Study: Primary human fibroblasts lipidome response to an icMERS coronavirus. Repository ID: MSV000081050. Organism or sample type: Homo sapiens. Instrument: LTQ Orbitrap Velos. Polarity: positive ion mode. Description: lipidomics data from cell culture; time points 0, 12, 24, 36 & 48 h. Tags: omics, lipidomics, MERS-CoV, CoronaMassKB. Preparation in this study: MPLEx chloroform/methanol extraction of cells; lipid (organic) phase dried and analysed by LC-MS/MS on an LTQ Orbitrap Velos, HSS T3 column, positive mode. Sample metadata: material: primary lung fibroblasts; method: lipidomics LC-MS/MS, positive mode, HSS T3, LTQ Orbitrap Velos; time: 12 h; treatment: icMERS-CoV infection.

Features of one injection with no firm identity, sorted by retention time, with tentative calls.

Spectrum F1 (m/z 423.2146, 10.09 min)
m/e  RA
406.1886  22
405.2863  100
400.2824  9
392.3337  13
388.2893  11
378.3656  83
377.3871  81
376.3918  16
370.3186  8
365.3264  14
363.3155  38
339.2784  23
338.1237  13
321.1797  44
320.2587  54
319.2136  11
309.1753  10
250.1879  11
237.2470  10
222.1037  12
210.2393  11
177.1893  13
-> Ion formula C24H32NaO5+; adduct and structure open. This ion alone may not settle the call. Much of the strong signal is not assigned to this ion.

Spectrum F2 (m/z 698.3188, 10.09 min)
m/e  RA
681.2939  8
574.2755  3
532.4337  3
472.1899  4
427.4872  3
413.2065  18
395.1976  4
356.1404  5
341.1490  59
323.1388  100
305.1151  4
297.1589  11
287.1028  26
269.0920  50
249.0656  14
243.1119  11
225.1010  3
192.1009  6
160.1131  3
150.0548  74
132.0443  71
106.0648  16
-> Small ions: 106.0648 C7H8N+.

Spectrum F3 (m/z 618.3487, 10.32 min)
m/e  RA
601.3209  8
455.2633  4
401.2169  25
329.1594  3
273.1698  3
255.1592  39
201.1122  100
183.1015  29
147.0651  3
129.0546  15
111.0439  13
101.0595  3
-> [M+NH4]+ of C30H48O12, probably (AA-BD)3 cyclic, O=C1CCCCC(=O)OCCCCOC(=O)CCCCC(=O)OCCCCOC(=O)CCCCC(=O)OCCCCO1. Class: Carboxylic acids and derivatives.
Annotated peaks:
601.3209: C30H49O12+
455.2633: C24H39O8+
401.2169: C20H33O8+
255.1592: C14H23O4+
201.1122: C10H17O4+
183.1015: C10H15O3+
129.0546: C6H9O3+
111.0439: C6H7O2+
Ranked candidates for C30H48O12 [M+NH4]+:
(AA-BD)3 cyclic, O=C1CCCCC(=O)OCCCCOC(=O)CCCCC(=O)OCCCCOC(=O)CCCCC(=O)OCCCCO1 82%
none of these 18%

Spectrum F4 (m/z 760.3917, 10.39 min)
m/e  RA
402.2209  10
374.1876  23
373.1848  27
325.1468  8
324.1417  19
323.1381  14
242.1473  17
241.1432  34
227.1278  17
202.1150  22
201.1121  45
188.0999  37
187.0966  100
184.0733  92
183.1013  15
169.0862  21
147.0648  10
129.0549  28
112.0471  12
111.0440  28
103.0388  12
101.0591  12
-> Small ions: 169.0862 C9H13O3+, 129.0549 C6H9O3+, 111.0440 C6H7O2+, 103.0388 C4H7O3+.

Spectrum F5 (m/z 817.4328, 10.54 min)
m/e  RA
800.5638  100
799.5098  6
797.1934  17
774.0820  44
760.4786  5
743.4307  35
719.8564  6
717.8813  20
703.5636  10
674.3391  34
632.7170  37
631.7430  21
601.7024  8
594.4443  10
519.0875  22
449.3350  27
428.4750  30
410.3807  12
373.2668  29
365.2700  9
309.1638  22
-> Ion formula probably C39H65N2O16+. This ion alone may not settle the call. Much of the strong signal is not assigned to this ion.

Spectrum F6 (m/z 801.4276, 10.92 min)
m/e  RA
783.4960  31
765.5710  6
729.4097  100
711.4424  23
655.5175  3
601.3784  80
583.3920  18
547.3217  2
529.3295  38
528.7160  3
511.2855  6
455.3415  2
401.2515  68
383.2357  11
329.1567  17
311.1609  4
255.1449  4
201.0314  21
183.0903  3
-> Ion formula probably C40H65O16+. This scan alone may not settle the call.

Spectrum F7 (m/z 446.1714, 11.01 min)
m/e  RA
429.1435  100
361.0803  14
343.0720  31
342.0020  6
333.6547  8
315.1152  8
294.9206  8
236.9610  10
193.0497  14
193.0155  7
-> Tentative formulas, best first: C25H24N3O5+ (65% of fragment height). The first would be C25H23N3O5 as [M+H]+. If C25H24N3O5+: assigned ions: 429.1435 C25H21N2O5+, 361.0803 C20H13N2O5+, 343.0720 C20H11N2O4+, 193.0497 C10H9O4+.

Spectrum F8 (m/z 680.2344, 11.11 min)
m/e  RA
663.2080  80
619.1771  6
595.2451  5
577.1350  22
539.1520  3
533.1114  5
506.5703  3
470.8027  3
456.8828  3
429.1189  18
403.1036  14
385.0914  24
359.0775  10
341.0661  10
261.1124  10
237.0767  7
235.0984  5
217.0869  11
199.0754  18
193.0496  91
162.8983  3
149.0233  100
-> Likely formula C35H34O13 ([M+NH4]+, ion C35H38NO13+).
Annotated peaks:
663.2080: C35H35O13+
577.1350: C30H25O12+
429.1189: C22H21O9+
403.1036: C20H19O9+
385.0914: C20H17O8+
359.0775: C18H15O8+
341.0661: C18H13O7+
261.1124: C15H17O4+
199.0754: C13H11O2+
193.0496: C10H9O4+
149.0233: C8H5O3+

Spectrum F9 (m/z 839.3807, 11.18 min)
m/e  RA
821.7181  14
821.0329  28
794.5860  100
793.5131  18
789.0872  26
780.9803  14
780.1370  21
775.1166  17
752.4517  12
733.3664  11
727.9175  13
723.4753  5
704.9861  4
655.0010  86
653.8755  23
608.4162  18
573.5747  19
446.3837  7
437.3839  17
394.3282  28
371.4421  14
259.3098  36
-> Ion formula probably C40H64KO16+. This ion alone may not settle the call. Much of the strong signal is not assigned to this ion.

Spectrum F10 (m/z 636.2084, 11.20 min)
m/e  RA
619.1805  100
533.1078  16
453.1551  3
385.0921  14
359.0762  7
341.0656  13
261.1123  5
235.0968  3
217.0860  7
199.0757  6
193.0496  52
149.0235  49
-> Likely formula C33H30O12 ([M+NH4]+, ion C33H34NO12+).
Annotated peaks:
619.1805: C33H31O12+
533.1078: C28H21O11+
385.0921: C20H17O8+
359.0762: C18H15O8+
341.0656: C18H13O7+
261.1123: C15H17O4+
217.0860: C13H13O3+
199.0757: C13H11O2+
193.0496: C10H9O4+
149.0235: C8H5O3+

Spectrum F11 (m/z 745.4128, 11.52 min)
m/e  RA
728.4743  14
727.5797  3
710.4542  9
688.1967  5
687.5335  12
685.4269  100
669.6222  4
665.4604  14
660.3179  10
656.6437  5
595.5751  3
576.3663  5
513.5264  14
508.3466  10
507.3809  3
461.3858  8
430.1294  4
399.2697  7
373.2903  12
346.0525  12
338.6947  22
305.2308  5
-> Ion formula probably C39H62NaO12+.
Annotated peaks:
399.2697: C29H35O+
373.2903: C28H37+
346.0525: C13H14O11+•

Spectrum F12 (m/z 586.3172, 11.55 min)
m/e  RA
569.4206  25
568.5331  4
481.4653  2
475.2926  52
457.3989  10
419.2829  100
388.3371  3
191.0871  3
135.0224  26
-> Ion formula C36H44NO6+; adduct and structure open. Class: Benzene and substituted derivatives. This scan alone may not settle the call.
Annotated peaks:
419.2829: C28H37NO2+•

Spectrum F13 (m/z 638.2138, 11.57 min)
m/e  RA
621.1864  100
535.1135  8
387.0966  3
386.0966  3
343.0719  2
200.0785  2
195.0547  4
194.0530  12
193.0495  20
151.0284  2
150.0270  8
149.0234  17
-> Mass differences fit NH3 to 621.1864. Tentative formulas, best first: C35H32N3O9+ (92% of fragment height); C30H37N3NaO9S+ (97% of fragment height).

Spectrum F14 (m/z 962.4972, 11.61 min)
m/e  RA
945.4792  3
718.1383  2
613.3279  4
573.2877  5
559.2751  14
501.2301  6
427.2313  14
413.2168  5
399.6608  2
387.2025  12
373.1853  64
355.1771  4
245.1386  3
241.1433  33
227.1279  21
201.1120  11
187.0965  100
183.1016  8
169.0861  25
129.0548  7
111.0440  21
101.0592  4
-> Likely formula C46H72O20 ([M+NH4]+, ion C46H76NO20+).
Annotated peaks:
559.2751: C27H43O12+
427.2313: C22H35O8+
413.2168: C21H33O8+
387.2025: C19H31O8+
373.1853: C18H29O8+
241.1433: C13H21O4+
227.1279: C12H19O4+
201.1120: C10H17O4+
187.0965: C9H15O4+
183.1016: C10H15O3+
169.0861: C9H13O3+
129.0548: C6H9O3+
111.0440: C6H7O2+
101.0592: C5H9O2+

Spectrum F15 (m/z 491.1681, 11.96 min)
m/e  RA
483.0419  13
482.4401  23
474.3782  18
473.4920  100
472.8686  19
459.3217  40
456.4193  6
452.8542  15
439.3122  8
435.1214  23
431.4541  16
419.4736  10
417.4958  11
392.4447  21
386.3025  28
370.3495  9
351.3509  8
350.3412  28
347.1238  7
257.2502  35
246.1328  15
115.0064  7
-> Ion formula probably C26H28NaO8+. This ion alone may not settle the call. Much of the strong signal is not assigned to this ion.

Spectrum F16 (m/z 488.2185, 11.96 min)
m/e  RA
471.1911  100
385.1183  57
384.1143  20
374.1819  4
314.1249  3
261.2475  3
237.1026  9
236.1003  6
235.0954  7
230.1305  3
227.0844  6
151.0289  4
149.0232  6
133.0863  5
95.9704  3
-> Mass differences fit NH3 to 471.1911. Tentative formulas, best first: C25H31FN3O6+ (83% of fragment height).

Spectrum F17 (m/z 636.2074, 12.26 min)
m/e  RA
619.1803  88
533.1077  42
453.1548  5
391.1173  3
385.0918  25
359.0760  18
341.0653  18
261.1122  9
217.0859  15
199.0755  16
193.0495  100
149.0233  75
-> Likely formula C33H30O12 ([M+NH4]+, ion C33H34NO12+).
Annotated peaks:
619.1803: C33H31O12+
533.1077: C28H21O11+
453.1548: C25H25O8+
385.0918: C20H17O8+
359.0760: C18H15O8+
341.0653: C18H13O7+
261.1122: C15H17O4+
217.0859: C13H13O3+
199.0755: C13H11O2+
193.0495: C10H9O4+
149.0233: C8H5O3+

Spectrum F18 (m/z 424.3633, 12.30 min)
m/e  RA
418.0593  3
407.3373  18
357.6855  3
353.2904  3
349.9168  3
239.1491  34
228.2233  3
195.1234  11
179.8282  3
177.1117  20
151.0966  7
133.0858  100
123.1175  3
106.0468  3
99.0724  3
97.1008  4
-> Likely Laureth-5, CCCCCCCCCCCCOCCOCCOCCOCCOCCO or a close isomer (C22H46O6, [M+NH4]+). Class: Organooxygen compounds.
Annotated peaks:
407.3373: C22H47O6+
239.1491: C10H23O6+
195.1234: C8H19O5+
151.0966: C6H15O4+
Ranked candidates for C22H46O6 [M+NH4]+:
Laureth-5, CCCCCCCCCCCCOCCOCCOCCOCCOCCO 21%
CCCCCCCCCCC(C)OCCOCCOCCOCCOCCO 17%
CCCCCCCCCC(CC)OCCOCCOCCOCCOCCO 4%
CCCCCCCC(CCCC)OCCOCCOCCOCCOCCO 3%
none of these 55%

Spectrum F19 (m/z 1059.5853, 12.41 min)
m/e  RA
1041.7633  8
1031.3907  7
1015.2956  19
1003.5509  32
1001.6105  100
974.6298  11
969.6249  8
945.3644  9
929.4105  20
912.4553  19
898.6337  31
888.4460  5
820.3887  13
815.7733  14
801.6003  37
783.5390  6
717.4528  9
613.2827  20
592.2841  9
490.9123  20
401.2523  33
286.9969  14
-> Ion formula probably C52H87N2O20+. This ion alone may not settle the call.

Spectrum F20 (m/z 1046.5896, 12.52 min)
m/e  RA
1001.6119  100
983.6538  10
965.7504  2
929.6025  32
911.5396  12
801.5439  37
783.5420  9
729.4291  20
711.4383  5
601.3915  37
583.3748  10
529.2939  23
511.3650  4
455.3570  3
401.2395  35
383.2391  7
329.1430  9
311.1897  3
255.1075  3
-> Ion formula probably C52H88NO20+.

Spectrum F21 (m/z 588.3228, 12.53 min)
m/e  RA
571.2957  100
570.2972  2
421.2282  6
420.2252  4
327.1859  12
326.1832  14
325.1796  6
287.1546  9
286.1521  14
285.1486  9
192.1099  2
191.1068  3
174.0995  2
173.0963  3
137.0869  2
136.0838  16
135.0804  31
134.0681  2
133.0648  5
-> Mass differences fit NH3 to 571.2957. Small ions: 135.0804 C9H11O+.

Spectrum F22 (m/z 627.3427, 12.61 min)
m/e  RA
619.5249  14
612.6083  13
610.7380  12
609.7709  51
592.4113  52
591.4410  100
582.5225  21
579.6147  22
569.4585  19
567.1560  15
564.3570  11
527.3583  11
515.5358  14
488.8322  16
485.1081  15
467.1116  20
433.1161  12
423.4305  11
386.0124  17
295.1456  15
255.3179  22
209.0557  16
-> Ion formula C38H47N2O6+; adduct and structure open. This ion alone may not settle the call. Much of the strong signal is not assigned to this ion.
